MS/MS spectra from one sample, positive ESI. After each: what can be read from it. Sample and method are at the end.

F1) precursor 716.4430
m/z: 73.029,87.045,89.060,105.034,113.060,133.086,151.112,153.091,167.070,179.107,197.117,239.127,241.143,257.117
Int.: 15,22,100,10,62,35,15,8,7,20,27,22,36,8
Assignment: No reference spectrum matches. Tentative formulas, best first: C33H66NO15+, score 0.11. By mass alone: 89.060 C4H9O2+, 87.045 C4H7O2+, 73.029 C3H5O2+. Eluted at 6.9 min.

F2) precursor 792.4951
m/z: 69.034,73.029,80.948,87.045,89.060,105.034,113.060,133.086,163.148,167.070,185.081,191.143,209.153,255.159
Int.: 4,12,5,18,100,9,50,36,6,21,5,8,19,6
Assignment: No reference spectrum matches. Formula: undetermined. By mass alone: 89.060 C4H9O2+, 87.045 C4H7O2+, 73.029 C3H5O2+. Eluted at 6.9 min.

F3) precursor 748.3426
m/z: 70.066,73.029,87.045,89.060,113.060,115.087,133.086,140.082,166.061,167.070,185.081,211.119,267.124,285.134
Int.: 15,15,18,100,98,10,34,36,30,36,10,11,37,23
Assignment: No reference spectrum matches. Formula: undetermined. By mass alone: 89.060 C4H9O2+, 87.045 C4H7O2+, 70.066 C4H8N+. Eluted at 6.9 min.

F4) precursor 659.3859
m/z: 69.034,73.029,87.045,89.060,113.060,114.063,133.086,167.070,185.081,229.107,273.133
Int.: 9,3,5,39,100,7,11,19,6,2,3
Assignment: Best ion formula, uncertain: C30H59O15+. This ion alone may not settle the call. (p = 0.70). Eluted at 6.9 min.

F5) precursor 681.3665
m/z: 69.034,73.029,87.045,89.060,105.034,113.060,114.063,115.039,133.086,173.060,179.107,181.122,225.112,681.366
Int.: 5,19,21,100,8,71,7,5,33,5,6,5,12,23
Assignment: Tentatively C=C(C)C(=O)OCCOCCOCCOCCOCCOCCOCCOCCOCCOCCOCCOCCOCCO (C30H58O15, [M+Na]+). This ion alone may not settle the call. (p = 0.58). Eluted at 6.9 min.

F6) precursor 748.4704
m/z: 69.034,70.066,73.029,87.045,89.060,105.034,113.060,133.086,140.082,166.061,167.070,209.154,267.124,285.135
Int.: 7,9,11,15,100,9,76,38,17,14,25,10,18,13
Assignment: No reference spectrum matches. Formula: undetermined. By mass alone: 89.060 C4H9O2+, 87.045 C4H7O2+, 73.029 C3H5O2+. Eluted at 6.9 min.

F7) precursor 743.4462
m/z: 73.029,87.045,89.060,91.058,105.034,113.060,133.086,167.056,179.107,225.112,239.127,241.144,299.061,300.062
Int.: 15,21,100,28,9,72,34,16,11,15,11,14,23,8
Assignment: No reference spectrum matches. Formula: undetermined. By mass alone: 89.060 C4H9O2+, 87.045 C4H7O2+, 73.029 C3H5O2+. Eluted at 6.9 min.

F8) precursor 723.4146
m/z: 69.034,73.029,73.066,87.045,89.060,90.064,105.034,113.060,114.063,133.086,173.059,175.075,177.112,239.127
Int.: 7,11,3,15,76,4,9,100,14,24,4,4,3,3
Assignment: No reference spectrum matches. Tentative formulas, best first: C35H63O15+, score 0.22; C42H59O10+, score 0.11. By mass alone: 89.060 C4H9O2+, 87.045 C4H7O2+, 73.029 C3H5O2+. Eluted at 6.9 min.

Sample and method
Species: Theonella swinhoei
MS platform: Q Exactive
Study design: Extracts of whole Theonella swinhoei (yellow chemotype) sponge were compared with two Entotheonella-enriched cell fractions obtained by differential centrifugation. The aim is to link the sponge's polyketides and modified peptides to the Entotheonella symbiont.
Strain: yellow chemotype
Dataset: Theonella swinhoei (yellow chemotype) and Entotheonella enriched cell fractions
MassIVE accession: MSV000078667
